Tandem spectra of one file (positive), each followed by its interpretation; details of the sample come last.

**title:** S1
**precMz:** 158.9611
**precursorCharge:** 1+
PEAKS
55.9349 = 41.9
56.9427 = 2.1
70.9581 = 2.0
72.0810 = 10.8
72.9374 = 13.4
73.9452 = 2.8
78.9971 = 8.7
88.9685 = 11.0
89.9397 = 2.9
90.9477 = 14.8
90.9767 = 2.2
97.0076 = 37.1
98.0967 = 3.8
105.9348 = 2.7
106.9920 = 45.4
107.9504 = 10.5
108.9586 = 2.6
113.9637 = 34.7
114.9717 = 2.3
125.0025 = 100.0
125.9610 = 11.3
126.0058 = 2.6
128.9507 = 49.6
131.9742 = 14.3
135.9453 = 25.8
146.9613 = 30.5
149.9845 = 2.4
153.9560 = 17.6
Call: Likely inorganic or metal-containing ion. Elutes at 2.4 min.

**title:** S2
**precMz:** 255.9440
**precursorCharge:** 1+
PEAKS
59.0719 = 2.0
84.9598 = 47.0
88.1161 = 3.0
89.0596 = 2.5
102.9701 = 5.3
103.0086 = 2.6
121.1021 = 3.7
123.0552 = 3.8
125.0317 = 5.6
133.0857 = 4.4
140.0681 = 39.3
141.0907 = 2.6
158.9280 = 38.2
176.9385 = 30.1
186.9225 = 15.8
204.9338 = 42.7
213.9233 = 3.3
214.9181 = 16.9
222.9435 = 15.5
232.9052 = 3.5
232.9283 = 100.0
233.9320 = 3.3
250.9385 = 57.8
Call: Likely inorganic or metal-containing ion. Elutes at 2.8 min.

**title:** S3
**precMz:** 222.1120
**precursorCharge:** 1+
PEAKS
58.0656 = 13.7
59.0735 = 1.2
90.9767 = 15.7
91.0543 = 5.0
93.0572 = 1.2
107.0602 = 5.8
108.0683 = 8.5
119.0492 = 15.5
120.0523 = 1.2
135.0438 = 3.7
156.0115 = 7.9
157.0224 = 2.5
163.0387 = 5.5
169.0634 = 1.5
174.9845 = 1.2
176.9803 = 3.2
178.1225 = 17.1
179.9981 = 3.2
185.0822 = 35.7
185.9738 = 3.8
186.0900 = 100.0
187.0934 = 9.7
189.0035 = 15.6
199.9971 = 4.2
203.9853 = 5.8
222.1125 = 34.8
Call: Ion formula C12H16NO3+; adduct and structure open. This scan alone may not settle the call. Elutes at 2.4 min.

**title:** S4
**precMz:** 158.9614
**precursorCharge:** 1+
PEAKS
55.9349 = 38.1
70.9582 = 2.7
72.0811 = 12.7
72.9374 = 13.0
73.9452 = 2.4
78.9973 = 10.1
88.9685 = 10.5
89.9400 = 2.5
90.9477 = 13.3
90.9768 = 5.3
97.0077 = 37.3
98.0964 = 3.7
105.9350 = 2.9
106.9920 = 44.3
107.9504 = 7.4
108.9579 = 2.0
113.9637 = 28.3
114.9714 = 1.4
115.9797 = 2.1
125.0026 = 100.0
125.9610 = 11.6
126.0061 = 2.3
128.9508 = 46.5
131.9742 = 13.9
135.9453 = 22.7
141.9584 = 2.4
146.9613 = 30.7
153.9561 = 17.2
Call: Likely inorganic or metal-containing ion. Elutes at 2.7 min.

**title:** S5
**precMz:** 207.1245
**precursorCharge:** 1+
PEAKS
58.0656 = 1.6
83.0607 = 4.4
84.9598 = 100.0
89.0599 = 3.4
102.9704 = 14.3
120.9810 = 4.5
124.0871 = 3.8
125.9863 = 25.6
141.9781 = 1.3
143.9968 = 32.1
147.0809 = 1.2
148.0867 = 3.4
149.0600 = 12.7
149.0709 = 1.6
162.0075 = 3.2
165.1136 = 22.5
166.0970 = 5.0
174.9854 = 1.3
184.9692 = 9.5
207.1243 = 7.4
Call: Best ion formula, uncertain: C10H15N4O+. This scan alone may not settle the call. Some main peaks are unassigned, so the spectrum may be mixed. Elutes at 2.8 min.

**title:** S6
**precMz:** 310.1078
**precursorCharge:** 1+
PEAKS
65.0390 = 0.8
93.0338 = 0.9
108.0447 = 0.8
120.0446 = 2.2 C7H6NO+ (loss of C11H10O3)
122.0714 = 0.8
123.0793 = 2.5
124.0871 = 9.8
125.0905 = 1.9
136.0393 = 2.6 C7H6NO2+ (loss of C11H10O2)
138.0555 = 0.6
148.0508 = 3.7
162.9703 = 0.5
185.9999 = 4.7
203.9535 = 0.7
204.0449 = 0.9
206.0388 = 9.9
207.0432 = 1.1
210.0557 = 3.2 C13H8NO2+ (loss of C5H8O2)
214.1222 = 1.0
238.0861 = 43.8 C15H12NO2+ (loss of C3H4O2)
239.0898 = 6.8
241.1089 = 3.7
243.1153 = 0.8
282.0757 = 25.0 C16H12NO4+ (loss of C2H4)
283.0790 = 6.1
310.1074 = 100.0 C18H16NO4+ (precursor)
Call: Best ion formula, uncertain: C18H16NO4+. Elutes at 2.0 min.

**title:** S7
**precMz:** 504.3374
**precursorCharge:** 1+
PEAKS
73.9086 = 5.9
88.9012 = 5.4
89.0599 = 100.0 C4H9O2+
121.0607 = 7.7
133.0858 = 69.8 C6H13O3+
164.1070 = 12.3 C10H14NO+
165.1107 = 8.9
175.1781 = 6.6
177.1121 = 9.3 C8H17O4+
327.1810 = 9.8
342.3495 = 7.6
Call: [M+NH4]+ of C22H46O11; best candidate, uncertain: CCOCCOCCOCCOCCOCCOCCOCCOCCOCCOCCO. Likely class: Organooxygen compounds. Elutes at 2.3 min.
Ranked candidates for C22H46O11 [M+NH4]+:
  60% CCOCCOCCOCCOCCOCCOCCOCCOCCOCCOCCO
  3% OCCOCCOCCOCCOCCCCOCCOCCOCCOCCOCCO
  37% not listed

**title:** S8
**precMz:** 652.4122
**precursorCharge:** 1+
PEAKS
87.0442 = 20.5 C4H7O2+
89.0598 = 100.0 C4H9O2+ (piece *CCOCCO)
90.9764 = 5.4
104.0753 = 3.7
133.0859 = 54.2 C6H13O3+ (piece *CCOCCOCCO)
177.1122 = 6.6 C8H17O4+ (piece *CCOCCOCCOCCO)
207.8161 = 3.9
257.7673 = 4.3
309.9709 = 4.3
Call: Likely HO-PEG14-OH, OCCOCCOCCOCCOCCOCCOCCOCCOCCOCCOCCOCCOCCOCCO (C28H58O15, [M+NH4]+). Likely class: Organooxygen compounds. Elutes at 2.6 min.
Ranked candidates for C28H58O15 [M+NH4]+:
  85% HO-PEG14-OH, OCCOCCOCCOCCOCCOCCOCCOCCOCCOCCOCCOCCOCCOCCO
  15% not listed

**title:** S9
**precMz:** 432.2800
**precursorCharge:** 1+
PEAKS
87.0442 = 5.0 C4H7O2+
89.0598 = 100.0 C4H9O2+ (piece *CCOCCO)
90.0632 = 3.3
133.0859 = 64.0 C6H13O3+ (piece *CCOCCOCCO)
134.0892 = 3.0
140.0683 = 7.5
177.1121 = 16.8 C8H17O4+ (piece *CCOCCOCCOCCO)
221.1390 = 2.7
371.2276 = 1.2
415.2532 = 14.9 C18H39O10+ (loss of NH3)
416.2567 = 2.9
Call: Likely Nonaethylene glycol, OCCOCCOCCOCCOCCOCCOCCOCCOCCO (C18H38O10, [M+NH4]+). Likely class: Organooxygen compounds. Elutes at 2.1 min.
Ranked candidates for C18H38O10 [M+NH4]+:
  88% Nonaethylene glycol, OCCOCCOCCOCCOCCOCCOCCOCCOCCO
  12% not listed

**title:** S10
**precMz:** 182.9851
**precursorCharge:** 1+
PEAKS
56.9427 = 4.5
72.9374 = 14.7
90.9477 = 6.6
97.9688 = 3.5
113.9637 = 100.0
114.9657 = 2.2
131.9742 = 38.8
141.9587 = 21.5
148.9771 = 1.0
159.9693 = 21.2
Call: Likely inorganic or metal-containing ion. Elutes at 2.5 min.

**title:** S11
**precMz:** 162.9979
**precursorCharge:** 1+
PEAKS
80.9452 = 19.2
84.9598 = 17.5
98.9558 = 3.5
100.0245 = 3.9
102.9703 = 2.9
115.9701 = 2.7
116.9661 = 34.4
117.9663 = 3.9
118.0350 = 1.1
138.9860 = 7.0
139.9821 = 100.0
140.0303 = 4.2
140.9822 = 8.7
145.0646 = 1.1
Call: Likely inorganic or metal-containing ion. Elutes at 2.8 min.

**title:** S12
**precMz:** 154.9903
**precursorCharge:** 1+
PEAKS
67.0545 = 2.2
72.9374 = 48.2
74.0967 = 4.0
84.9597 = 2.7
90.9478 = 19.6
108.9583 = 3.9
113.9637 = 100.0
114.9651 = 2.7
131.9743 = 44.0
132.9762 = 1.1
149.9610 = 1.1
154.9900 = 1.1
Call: Likely inorganic or metal-containing ion. Elutes at 2.2 min.

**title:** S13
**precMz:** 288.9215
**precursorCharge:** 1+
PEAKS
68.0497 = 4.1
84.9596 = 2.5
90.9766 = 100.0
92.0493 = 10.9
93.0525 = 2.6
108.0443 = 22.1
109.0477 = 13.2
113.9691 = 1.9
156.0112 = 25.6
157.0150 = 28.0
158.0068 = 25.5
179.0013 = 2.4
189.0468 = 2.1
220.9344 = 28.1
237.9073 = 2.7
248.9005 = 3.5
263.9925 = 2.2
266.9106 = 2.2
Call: Likely inorganic or metal-containing ion. This scan alone may not settle the call. Elutes at 2.4 min.

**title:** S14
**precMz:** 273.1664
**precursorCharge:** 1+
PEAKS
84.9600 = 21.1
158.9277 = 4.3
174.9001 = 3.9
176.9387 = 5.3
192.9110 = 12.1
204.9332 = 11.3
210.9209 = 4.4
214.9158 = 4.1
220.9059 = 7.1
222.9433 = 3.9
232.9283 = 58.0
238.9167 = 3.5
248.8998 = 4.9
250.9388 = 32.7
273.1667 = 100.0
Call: Likely inorganic or metal-containing ion. Elutes at 2.5 min.

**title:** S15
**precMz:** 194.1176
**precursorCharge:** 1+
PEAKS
58.0657 = 17.7 C3H8N+ (loss of C8H8O2)
59.0497 = 0.5
59.0691 = 0.7
89.0599 = 0.6
107.0490 = 1.9
107.9596 = 0.9
109.9593 = 0.5
135.0441 = 49.6 C8H7O2+ (loss of C3H9N)
136.0475 = 4.7
138.0659 = 1.7
141.9701 = 0.8
169.9740 = 0.7
170.9727 = 1.6
194.1176 = 100.0 C11H16NO2+ (precursor)
Call: C11H16NO2+; most likely C11H16NO2 as [M]+. No structure assigned. Elutes at 2.7 min.
Ranked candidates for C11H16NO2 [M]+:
  57% (4-carboxyphenyl)methyl-trimethylazanium, C[N+](C)(C)Cc1ccc(C(=O)O)cc1
  6% (3-carboxyphenyl)methyl-trimethylazanium, C[N+](C)(C)Cc1cccc(C(=O)O)c1
  37% not listed

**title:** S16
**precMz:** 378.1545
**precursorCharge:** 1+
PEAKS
73.0287 = 1.5
89.0598 = 7.1 C4H9O2+
102.0683 = 1.2
133.0858 = 6.2 C6H13O3+
160.1117 = 1.5
162.0911 = 1.6
170.0817 = 2.5
175.0965 = 1.1
188.1070 = 7.3 C12H14NO+ (loss of C7H10O6)
189.1137 = 2.2
194.1180 = 10.1 C11H16NO2+ (loss of C8H8O5)
201.1149 = 2.4
216.1022 = 100.0 C13H14NO2+ (loss of C6H10O5)
217.1084 = 25.0
218.1174 = 21.1 C13H16NO2+ (loss of C6H8O5)
219.1217 = 2.4
228.1022 = 1.4
232.9283 = 1.2
272.0926 = 7.9 C15H14NO4+ (loss of C4H10O3)
273.0974 = 4.2 C12H17O7+ (loss of C7H7N)
290.1018 = 5.5 C15H16NO5+ (loss of C4H8O2)
332.1128 = 73.0 C17H18NO6+ (loss of C2H6O)
333.1161 = 14.7
350.1238 = 79.7 C17H20NO7+ (loss of C2H4)
351.1276 = 18.3
Call: Best ion formula, uncertain: C19H24NO7+. This scan alone may not settle the call. Elutes at 2.8 min.

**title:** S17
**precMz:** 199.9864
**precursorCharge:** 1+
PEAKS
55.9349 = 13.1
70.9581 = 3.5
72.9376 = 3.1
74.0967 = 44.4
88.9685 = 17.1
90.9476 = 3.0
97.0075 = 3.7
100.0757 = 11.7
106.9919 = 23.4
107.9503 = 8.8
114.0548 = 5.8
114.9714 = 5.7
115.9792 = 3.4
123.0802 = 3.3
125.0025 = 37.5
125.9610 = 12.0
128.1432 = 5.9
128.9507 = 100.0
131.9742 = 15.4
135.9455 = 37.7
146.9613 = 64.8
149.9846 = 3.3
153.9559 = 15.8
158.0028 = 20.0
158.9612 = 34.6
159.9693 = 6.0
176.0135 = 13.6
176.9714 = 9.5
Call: Likely inorganic or metal-containing ion. Elutes at 2.5 min.

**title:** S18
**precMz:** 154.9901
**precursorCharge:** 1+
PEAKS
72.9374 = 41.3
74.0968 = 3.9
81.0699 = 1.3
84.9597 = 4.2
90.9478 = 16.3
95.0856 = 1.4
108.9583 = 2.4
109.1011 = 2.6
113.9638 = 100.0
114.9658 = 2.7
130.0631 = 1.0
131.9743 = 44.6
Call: Likely inorganic or metal-containing ion. Elutes at 2.7 min.

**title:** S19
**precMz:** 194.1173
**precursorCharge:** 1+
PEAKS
58.0656 = 15.5 C3H8N+ (loss of C8H8O2)
59.0497 = 1.7
89.0599 = 0.8
107.0491 = 2.0 C7H7O+ (loss of C4H9NO)
107.9598 = 0.7
109.9585 = 0.8
135.0439 = 49.3 C8H7O2+ (loss of C3H9N)
136.0476 = 4.4
170.9734 = 2.3
194.1175 = 100.0 C11H16NO2+ (precursor)
Call: C11H16NO2+; most likely C11H16NO2 as [M]+. No structure assigned. Elutes at 2.2 min.
Ranked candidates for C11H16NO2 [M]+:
  57% (4-carboxyphenyl)methyl-trimethylazanium, C[N+](C)(C)Cc1ccc(C(=O)O)cc1
  6% (3-carboxyphenyl)methyl-trimethylazanium, C[N+](C)(C)Cc1cccc(C(=O)O)c1
  37% not listed

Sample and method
Acquired on: Q Exactive
Preparation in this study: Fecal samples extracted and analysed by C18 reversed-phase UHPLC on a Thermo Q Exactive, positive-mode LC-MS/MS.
Material: standard mix
Run type: standard
Data set: ONR MouseStudy
Tags: Sleep Disruption
Accession: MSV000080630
